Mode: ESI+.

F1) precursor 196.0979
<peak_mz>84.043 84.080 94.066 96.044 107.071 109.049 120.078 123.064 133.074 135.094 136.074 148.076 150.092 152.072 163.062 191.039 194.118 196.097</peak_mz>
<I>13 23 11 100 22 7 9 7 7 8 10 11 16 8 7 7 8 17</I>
<assignment>"" "C5H10N+ (loss of C5H4O3)" "C6H8N+ (loss of C4H6O3)" "C5H6NO+ (loss of C5H8O2)" "C4H11O3+ (loss of C6H3N)" "" "" "" "" "" "" "C9H10NO+ (loss of CH4O2)" "C9H12NO+ (loss of CH2O2)" "" "" "" "" ""</assignment>
Assignment: Likely formula C10H13NO3 ([M+H]+, ion C10H14NO3+). Retention time: 23 s.

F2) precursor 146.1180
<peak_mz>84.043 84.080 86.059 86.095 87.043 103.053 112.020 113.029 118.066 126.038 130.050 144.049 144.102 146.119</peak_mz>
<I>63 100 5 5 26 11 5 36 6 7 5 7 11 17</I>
<assignment>"" "C5H10N+ (loss of C2H6O2)" "" "" "C4H7O2+ (loss of C3H9N)" "" "" "" "" "" "" "" "" "C7H16NO2+ (precursor)"</assignment>
Assignment: Ion formula probably C7H16NO2+. A better scan would help confirm this. Retention time: 24 s.

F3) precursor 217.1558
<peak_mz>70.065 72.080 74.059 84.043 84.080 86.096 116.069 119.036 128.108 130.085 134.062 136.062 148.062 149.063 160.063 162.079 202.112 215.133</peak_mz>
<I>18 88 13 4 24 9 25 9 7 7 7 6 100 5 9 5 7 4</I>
<assignment>"C4H8N+ (loss of C6H13NO3)" "C4H10N+ (loss of C6H11NO3)" "C3H8NO+ (loss of C7H13NO2)" "" "C5H10N+ (loss of C5H11NO3)" "C5H12N+ (loss of C5H9NO3)" "" "" "C7H14NO+ (loss of C3H7NO2)" "C6H12NO2+ (loss of C4H9NO)" "" "" "" "" "" "" "" ""</assignment>
Assignment: Likely formula C10H20N2O3 ([M+H]+, ion C10H21N2O3+). Class: Carboxylic acids and derivatives. Retention time: 24 s.

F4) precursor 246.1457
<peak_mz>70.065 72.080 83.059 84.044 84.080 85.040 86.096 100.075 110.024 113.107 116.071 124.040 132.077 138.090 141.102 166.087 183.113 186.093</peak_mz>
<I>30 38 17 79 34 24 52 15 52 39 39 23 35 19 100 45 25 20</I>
<assignment>"C4H8N+ (loss of C6H12N2O4)" "C4H10N+ (loss of C6H10N2O4)" "C4H7N2+ (loss of C6H13NO4)" "C4H6NO+ (loss of C6H14N2O3)" "C5H10N+ (loss of C5H10N2O4)" "C3H5N2O+ (loss of C7H15NO3)" "C5H12N+ (loss of C5H8N2O4)" "C5H10NO+ (loss of C5H10N2O3)" "C5H4NO2+ (loss of C5H16N2O2)" "C6H13N2+ (loss of C4H7NO4)" "C5H10NO2+ (loss of C5H10N2O2)" "C6H6NO2+ (loss of C4H14N2O2)" "C4H10N3O2+ (loss of C6H10O2)" "C8H12NO+ (loss of C2H8N2O3)" "C7H13N2O+ (loss of C3H7NO3)" "C9H12NO2+ (loss of CH8N2O2)" "C9H15N2O2+ (loss of CH5NO2)" ""</assignment>
Assignment: Tentatively Asn-Leu, CC(C)CC(NC(=O)C(N)CC(N)=O)C(=O)O or a related isomer (C10H19N3O4, [M+H]+). Class: Carboxylic acids and derivatives. Retention time: 27 s.
Ranked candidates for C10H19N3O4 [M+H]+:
Asn-Leu, CC(C)CC(NC(=O)C(N)CC(N)=O)C(=O)O: 54%
other: 46%

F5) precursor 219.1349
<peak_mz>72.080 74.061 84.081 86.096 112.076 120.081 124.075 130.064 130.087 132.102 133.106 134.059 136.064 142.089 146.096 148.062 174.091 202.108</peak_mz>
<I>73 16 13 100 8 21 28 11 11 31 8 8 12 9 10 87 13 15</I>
<assignment>"" "C3H8NO+ (loss of C6H11NO3)" "C5H10N+ (loss of C4H9NO4)" "C5H12N+ (loss of C4H7NO4)" "C6H10NO+ (loss of C3H9NO3)" "C8H10N+ (loss of CH9NO4)" "" "" "C6H12NO2+ (loss of C3H7NO2)" "C6H14NO2+ (loss of C3H5NO2)" "" "" "C7H8N2O+•" "" "" "" "" "C9H16NO4+ (loss of NH3)"</assignment>
Assignment: Likely formula C9H18N2O4 ([M+H]+, ion C9H19N2O4+). Class: Carboxylic acids and derivatives. Retention time: 32 s.

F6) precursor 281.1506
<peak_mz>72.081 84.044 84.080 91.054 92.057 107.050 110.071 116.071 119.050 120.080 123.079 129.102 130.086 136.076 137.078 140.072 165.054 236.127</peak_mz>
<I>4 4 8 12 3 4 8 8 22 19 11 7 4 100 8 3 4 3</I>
<assignment>"C4H10N+" "C4H6NO+ (loss of C10H15NO3)" "C5H10N+ (loss of C9H11NO4)" "C7H7+ (loss of C7H14N2O4)" "" "C7H7O+ (loss of C7H14N2O3)" "" "C5H10NO2+ (loss of C9H11NO2)" "C8H7O+ (loss of C6H14N2O3)" "C8H10N+ (loss of C6H11NO4)" "" "C6H13N2O+ (loss of C8H8O3)" "C6H12NO2+ (loss of C8H9NO2)" "C8H10NO+ (loss of C6H11NO3)" "" "" "" ""</assignment>
Assignment: Tentatively Tyrosyl-Valine, CC(C)C(NC(=O)C(N)Cc1ccc(O)cc1)C(=O)O or a related isomer (C14H20N2O4, [M+H]+). Class: Carboxylic acids and derivatives. Retention time: 34 s.
Ranked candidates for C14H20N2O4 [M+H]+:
Tyrosyl-Valine, CC(C)C(NC(=O)C(N)Cc1ccc(O)cc1)C(=O)O: 52%
Val-Tyr, CC(C)C(N)C(=O)NC(Cc1ccc(O)cc1)C(=O)O: 4%
other: 44%

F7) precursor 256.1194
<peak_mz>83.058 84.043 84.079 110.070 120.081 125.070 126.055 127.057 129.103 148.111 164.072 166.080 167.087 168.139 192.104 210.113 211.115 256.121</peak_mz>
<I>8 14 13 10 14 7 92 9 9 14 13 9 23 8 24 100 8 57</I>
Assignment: Mass differences fit CH2O2 to 210.113, CH2O2 + H2O to 192.104. Candidate ion formulas, none certain: C12H18NO5+ 0.73. If right, neutral C12H17NO5, [M+H]+. Under C12H18NO5+: assigned ions: 210.113 C11H16NO3+, 168.139 C10H18NO+, 164.072 C9H10NO2+, 126.055 C6H8NO2+, 120.081 C8H10N+. Retention time: 37 s.

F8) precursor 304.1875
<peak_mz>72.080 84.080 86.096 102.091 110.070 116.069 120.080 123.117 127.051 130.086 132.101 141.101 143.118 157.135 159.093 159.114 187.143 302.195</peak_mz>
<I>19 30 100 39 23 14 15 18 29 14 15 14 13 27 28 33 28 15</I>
<assignment>"C4H10N+" "C5H10N+" "C5H12N+" "C5H12NO+" "" "" "C8H10N+ (loss of C5H16N2O5)" "C9H15+ (loss of C4H11N3O5)" "C5H7N2O2+ (loss of C8H19NO3)" "C6H12NO2+ (loss of C7H14N2O3)" "C6H14NO2+ (loss of C7H12N2O3)" "" "C7H15N2O+ (loss of C6H11NO4)" "" "C10H11N2+ (loss of C3H15NO5)" "C7H15N2O2+ (loss of C6H11NO3)" "C9H19N2O2+ (loss of C4H7NO3)" ""</assignment>
Assignment: Likely formula C13H25N3O5 ([M+H]+, ion C13H26N3O5+). Retention time: 38 s.

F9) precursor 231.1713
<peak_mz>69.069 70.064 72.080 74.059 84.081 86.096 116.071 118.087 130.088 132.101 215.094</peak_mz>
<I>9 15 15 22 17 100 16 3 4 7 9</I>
<assignment>"" "" "C4H10N+ (loss of C7H13NO3)" "" "C5H10N+ (loss of C6H13NO3)" "C5H12N+ (loss of C6H11NO3)" "C5H10NO2+ (loss of C6H13NO)" "" "" "" ""</assignment>
Assignment: Likely formula C11H22N2O3 ([M+H]+, ion C11H23N2O3+). Class: Carboxylic acids and derivatives. A better scan would help confirm this. Retention time: 39 s.

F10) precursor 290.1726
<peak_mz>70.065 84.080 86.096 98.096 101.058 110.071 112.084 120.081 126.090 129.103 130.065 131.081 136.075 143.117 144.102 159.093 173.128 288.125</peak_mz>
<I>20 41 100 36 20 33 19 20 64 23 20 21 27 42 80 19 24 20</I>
<assignment>"C4H8N+" "C5H10N+" "C5H12N+" "C6H12N+ (loss of C6H12N2O5)" "" "C5H8N3+ (loss of C7H16O5)" "" "C8H10N+ (loss of C4H14N2O5)" "" "C6H13N2O+ (loss of C6H11NO4)" "C9H8N+ (loss of C3H16N2O5)" "" "" "" "C7H14NO2+ (loss of C5H10N2O3)" "" "C8H17N2O2+ (loss of C4H7NO3)" ""</assignment>
Assignment: Likely formula C12H23N3O5 ([M+H]+, ion C12H24N3O5+). Retention time: 40 s.

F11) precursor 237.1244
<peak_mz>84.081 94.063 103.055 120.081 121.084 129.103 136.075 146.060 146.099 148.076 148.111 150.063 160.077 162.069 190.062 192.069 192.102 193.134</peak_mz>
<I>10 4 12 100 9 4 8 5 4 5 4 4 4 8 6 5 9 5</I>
<assignment>"C5H10N+ (loss of C7H7NO3)" "" "C8H7+ (loss of C4H10N2O3)" "C8H10N+ (loss of C4H7NO3)" "" "C6H13N2O+ (loss of C6H4O2)" "C8H10NO+ (loss of C4H7NO2)" "C9H8NO+ (loss of C3H9NO2)" "" "C9H10NO+ (loss of C3H7NO2)" "" "" "" "" "" "" "C11H14NO2+ (loss of CH3NO)" "C11H17N2O+ (loss of CO2)"</assignment>
Assignment: Likely formula C12H16N2O3 ([M+H]+, ion C12H17N2O3+). Class: Carboxylic acids and derivatives. Retention time: 41 s.
Ranked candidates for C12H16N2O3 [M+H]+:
beta-Ala-Phe, NCCC(=O)NC(Cc1ccccc1)C(=O)O: 9%
N-hydroxy-3-phenyl-2-(propanoylamino)propanamide, CCC(=O)NC(Cc1ccccc1)C(=O)NO: 4%
other: 87%

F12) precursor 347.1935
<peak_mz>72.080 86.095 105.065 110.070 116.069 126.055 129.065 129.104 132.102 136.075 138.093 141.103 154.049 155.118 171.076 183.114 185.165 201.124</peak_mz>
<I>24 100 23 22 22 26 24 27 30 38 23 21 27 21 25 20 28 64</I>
<assignment>"C4H10N+" "" "" "C5H8N3+" "" "C6H8NO2+" "C5H9N2O2+" "" "C6H14NO2+" "C8H10NO+" "" "C7H13N2O+" "C5H6N4O2+•" "C8H15N2O+ (loss of C6H12N2O5)" "C7H11N2O3+ (loss of C7H16N2O3)" "" "C10H21N2O+ (loss of C4H6N2O5)" "C9H17N2O3+ (loss of C5H10N2O3)"</assignment>
Assignment: Ion formula probably C14H27N4O6+. Retention time: 41 s.

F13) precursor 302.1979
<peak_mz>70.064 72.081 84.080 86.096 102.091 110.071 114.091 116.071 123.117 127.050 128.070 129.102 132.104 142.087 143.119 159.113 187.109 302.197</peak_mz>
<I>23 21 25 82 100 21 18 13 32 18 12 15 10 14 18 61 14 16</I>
<assignment>"" "C4H10N+" "" "C5H12N+" "C5H12NO+" "" "C6H12NO+ (loss of C9H16O4)" "C5H10NO2+ (loss of C10H18O3)" "C9H15+ (loss of C6H13NO5)" "" "C6H10NO2+ (loss of C9H18O3)" "" "" "C7H12NO2+ (loss of C8H16O3)" "" "" "" "C15H28NO5+ (precursor)"</assignment>
Assignment: Ion formula probably C15H28NO5+. A better scan would help confirm this. Retention time: 42 s.
Ranked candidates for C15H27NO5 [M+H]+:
CCON1C(C)(C)CC(OC(=O)CCC(=O)O)CC1(C)C: 10%
CC1(C)CC(OC(=O)CCC(=O)O)CC(C)(C)N1CCO: 4%
CC(CC=O)CN(C(=O)OC(C)(C)C)C(=O)OC(C)(C)C: 3%
other: 83%

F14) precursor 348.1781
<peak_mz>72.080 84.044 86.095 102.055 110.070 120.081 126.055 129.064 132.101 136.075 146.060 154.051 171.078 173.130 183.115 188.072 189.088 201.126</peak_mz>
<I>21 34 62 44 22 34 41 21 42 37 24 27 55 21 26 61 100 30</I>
<assignment>"C4H10N+" "C4H6NO+" "" "C4H8NO2+" "" "C8H10N+" "C6H8NO2+" "" "C6H14NO2+" "C8H10NO+" "C9H8NO+" "" "C7H11N2O3+ (loss of C7H15NO4)" "C8H17N2O2+ (loss of C6H9NO5)" "" "C11H10NO2+ (loss of C3H16N2O5)" "C7H13N2O4+ (loss of C7H13NO3)" "C12H15N3+•"</assignment>
Assignment: Likely formula C14H25N3O7 ([M+H]+, ion C14H26N3O7+). Retention time: 48 s.
Ranked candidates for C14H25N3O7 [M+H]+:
Ser-Glu-Ile, CCC(C)C(NC(=O)C(CCC(=O)O)NC(=O)C(N)CO)C(=O)O: 15%
Ser-Glu-Leu, CC(C)CC(NC(=O)C(CCC(=O)O)NC(=O)C(N)CO)C(=O)O: 7%
other: 78%

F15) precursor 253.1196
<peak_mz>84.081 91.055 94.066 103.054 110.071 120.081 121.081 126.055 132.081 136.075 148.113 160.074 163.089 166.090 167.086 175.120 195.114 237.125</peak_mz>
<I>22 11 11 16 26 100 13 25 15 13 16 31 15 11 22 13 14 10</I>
<assignment>"C5H10N+ (loss of C7H7NO4)" "C7H7+ (loss of C5H10N2O4)" "C6H8N+ (loss of C6H9NO4)" "C8H7+ (loss of C4H10N2O4)" "" "C8H10N+ (loss of C4H7NO4)" "" "C6H8NO2+ (loss of C6H9NO2)" "C9H10N+ (loss of C3H7NO4)" "C8H10NO+ (loss of C4H7NO3)" "C10H14N+ (loss of C2H3NO4)" "" "" "" "" "" "" ""</assignment>
Assignment: Tentatively Ser-phe, NC(CO)C(=O)NC(Cc1ccccc1)C(=O)O or a related isomer (C12H16N2O4, [M+H]+). A better scan would help confirm this. Retention time: 49 s.
Ranked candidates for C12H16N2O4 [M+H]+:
Ser-phe, NC(CO)C(=O)NC(Cc1ccccc1)C(=O)O: 9%
H-Phe-Ser-OH, NC(Cc1ccccc1)C(=O)NC(CO)C(=O)O: 3%
other: 88%

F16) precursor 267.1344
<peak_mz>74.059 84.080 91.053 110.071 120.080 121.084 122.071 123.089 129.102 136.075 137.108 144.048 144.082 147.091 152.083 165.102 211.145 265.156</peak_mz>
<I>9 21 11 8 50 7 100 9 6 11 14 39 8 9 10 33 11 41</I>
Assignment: Ion formula probably C13H19N2O4+. Some main peaks are unassigned, so the spectrum may be mixed. Retention time: 49 s.

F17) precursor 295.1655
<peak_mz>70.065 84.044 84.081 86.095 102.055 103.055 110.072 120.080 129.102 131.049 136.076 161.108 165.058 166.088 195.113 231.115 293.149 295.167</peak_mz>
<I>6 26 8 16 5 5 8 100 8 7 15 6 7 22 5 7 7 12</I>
<assignment>"C4H8N+" "C4H6NO+" "C5H10N+" "" "C4H8NO2+ (loss of C11H15NO2)" "C8H7+ (loss of C7H16N2O4)" "" "C8H10N+ (loss of C7H13NO4)" "C6H13N2O+ (loss of C9H10O3)" "C9H7O+ (loss of C6H16N2O3)" "C8H10NO+ (loss of C7H13NO3)" "C10H13N2+ (loss of C5H10O4)" "" "" "C10H15N2O2+ (loss of C5H8O2)" "" "" "C15H23N2O4+ (precursor)"</assignment>
Assignment: Likely formula C15H22N2O4 ([M+H]+, ion C15H23N2O4+). Class: Carboxylic acids and derivatives. Retention time: 53 s.
Ranked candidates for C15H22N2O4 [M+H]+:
2-(6-aminohexanoylamino)-3-(4-hydroxyphenyl)propanoic acid, NCCCCCC(=O)NC(Cc1ccc(O)cc1)C(=O)O: 14%
H-Leu-Tyr-OH, CC(C)CC(N)C(=O)NC(Cc1ccc(O)cc1)C(=O)O: 13%
Ile-Tyr, CCC(C)C(N)C(=O)NC(Cc1ccc(O)cc1)C(=O)O: 4%
other: 69%

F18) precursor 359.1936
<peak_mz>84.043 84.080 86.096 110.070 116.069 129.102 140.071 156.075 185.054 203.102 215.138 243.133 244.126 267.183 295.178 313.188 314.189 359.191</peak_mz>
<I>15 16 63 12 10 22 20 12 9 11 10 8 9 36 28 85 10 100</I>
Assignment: Mass differences fit CH2O2 to 313.188, CH2O2 + H2O to 295.178. Small ions: 140.071 C7H10NO2+, 86.096 C5H12N+, 84.080 C5H10N+. Often a marker: 86.096 (leucine or isoleucine immonium), 84.080 (lysine or pipecolate immonium); isomers are possible. Candidate ion formulas, none certain: C15H27N4O6+ 0.45. Retention time: 60 s.

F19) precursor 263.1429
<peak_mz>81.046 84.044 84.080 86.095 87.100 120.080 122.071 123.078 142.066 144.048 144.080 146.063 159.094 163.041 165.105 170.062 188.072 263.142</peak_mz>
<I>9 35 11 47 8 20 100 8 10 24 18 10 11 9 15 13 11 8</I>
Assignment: Small ions: 84.080 C5H10N+. Retention time: 61 s.

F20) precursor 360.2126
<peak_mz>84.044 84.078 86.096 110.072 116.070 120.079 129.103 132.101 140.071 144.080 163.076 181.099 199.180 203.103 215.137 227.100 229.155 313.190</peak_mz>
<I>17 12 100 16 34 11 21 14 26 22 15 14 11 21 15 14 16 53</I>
<assignment>"C4H6NO+" "" "C5H12N+" "C5H8N3+" "C5H10NO2+" "" "C6H13N2O+" "C6H14NO2+" "C7H10NO2+" "C10H10N+" "C10H11O2+ (loss of C6H19N3O4)" "" "C11H23N2O+ (loss of C5H7NO5)" "C8H15N2O4+ (loss of C8H15NO2)" "" "" "C11H21N2O3+ (loss of C5H9NO3)" ""</assignment>
Assignment: Likely formula C16H29N3O6 ([M+H]+, ion C16H30N3O6+). Retention time: 69 s.

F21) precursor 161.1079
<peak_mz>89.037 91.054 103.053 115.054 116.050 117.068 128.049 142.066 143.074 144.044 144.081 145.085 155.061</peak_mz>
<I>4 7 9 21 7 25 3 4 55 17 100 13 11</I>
<assignment>"" "C7H7+ (loss of C3H6N2)" "C8H7+ (loss of C2H6N2)" "C9H7+ (loss of CH6N2)" "C8H6N+ (loss of C2H7N)" "" "" "" "C10H9N+•" "" "C10H10N+ (loss of NH3)" "" ""</assignment>
Assignment: Likely Tryptamine, NCCc1c[nH]c2ccccc12 (C10H12N2, [M+H]+). Class: Indoles and derivatives. Retention time: 71 s.
Ranked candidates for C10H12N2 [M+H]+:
Tryptamine, NCCc1c[nH]c2ccccc12: 83%
other: 17%

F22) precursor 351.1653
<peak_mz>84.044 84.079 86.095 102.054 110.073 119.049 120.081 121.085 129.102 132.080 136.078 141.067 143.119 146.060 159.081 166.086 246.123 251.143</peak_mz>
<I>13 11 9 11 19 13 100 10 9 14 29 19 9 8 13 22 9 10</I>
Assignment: Small ions: 143.119 C7H15N2O+, 120.081 C8H10N+, 102.054 C4H8NO2+, 84.044 C4H6NO+. Often a marker: 120.081 (phenylalanine immonium); isomers are possible. Retention time: 80 s.

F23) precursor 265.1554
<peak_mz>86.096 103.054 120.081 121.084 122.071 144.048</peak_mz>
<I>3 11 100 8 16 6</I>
<assignment>"" "C8H7+ (loss of C6H14N2O3)" "C8H10N+ (loss of C6H11NO3)" "" "" ""</assignment>
Assignment: Likely Phenylalanylvaline, CC(C)C(NC(=O)C(N)Cc1ccccc1)C(=O)O or a close isomer (C14H20N2O3, [M+H]+). Class: Carboxylic acids and derivatives. Retention time: 82 s.
Ranked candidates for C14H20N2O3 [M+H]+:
Phenylalanylvaline, CC(C)C(NC(=O)C(N)Cc1ccccc1)C(=O)O: 75%
other: 25%

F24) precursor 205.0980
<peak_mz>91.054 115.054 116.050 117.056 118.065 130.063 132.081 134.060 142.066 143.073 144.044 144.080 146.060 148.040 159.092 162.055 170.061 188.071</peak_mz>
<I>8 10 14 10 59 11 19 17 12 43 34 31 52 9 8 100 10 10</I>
<assignment>"C7H7+ (loss of C4H6N2O2)" "C9H7+ (loss of C2H6N2O2)" "C8H6N+ (loss of C3H7NO2)" "" "C8H8N+ (loss of C3H5NO2)" "" "C9H10N+ (loss of C2H3NO2)" "C8H8NO+ (loss of C3H5NO)" "C10H8N+ (loss of CH5NO2)" "C10H9N+•" "C9H6NO+ (loss of C2H7NO)" "C10H10N+ (loss of CH3NO2)" "C9H8NO+ (loss of C2H5NO)" "C8H6NO2+ (loss of C3H7N)" "C10H11N2+ (loss of CH2O2)" "C9H8NO2+ (loss of C2H5N)" "C11H8NO+ (loss of H2O + NH3)" "C11H10NO2+ (loss of NH3)"</assignment>
Assignment: Tentatively Tryptophan, NC(Cc1c[nH]c2ccccc12)C(=O)O (C11H12N2O2, [M+H]+). Retention time: 82 s.
Ranked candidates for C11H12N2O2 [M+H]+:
Tryptophan, NC(Cc1c[nH]c2ccccc12)C(=O)O: 66%
other: 34%

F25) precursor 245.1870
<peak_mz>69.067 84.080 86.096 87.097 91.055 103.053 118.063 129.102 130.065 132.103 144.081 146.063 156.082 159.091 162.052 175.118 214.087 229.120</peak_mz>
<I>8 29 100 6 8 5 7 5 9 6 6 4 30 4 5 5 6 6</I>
<assignment>"" "" "C5H12N+ (loss of C7H13NO3)" "" "C7H7+ (loss of C5H18N2O3)" "" "" "C6H13N2O+ (loss of C6H12O2)" "C9H8N+ (loss of C3H17NO3)" "C6H14NO2+ (loss of C6H11NO)" "" "" "" "" "" "" "" ""</assignment>
Assignment: Likely formula C12H24N2O3 ([M+H]+, ion C12H25N2O3+). Class: Carboxylic acids and derivatives. Retention time: 89 s.
Ranked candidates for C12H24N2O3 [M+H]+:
H-Leu-Ile-OH, CCC(C)C(NC(=O)C(N)CC(C)C)C(=O)O: 20%
H-Ile-Leu-OH, CCC(C)C(N)C(=O)NC(CC(C)C)C(=O)O: 5%
Leucylleucine, CC(C)CC(N)C(=O)NC(CC(C)C)C(=O)O: 5%
other: 70%

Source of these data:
Source: Homo sapiens
Acquired on: maXis
Study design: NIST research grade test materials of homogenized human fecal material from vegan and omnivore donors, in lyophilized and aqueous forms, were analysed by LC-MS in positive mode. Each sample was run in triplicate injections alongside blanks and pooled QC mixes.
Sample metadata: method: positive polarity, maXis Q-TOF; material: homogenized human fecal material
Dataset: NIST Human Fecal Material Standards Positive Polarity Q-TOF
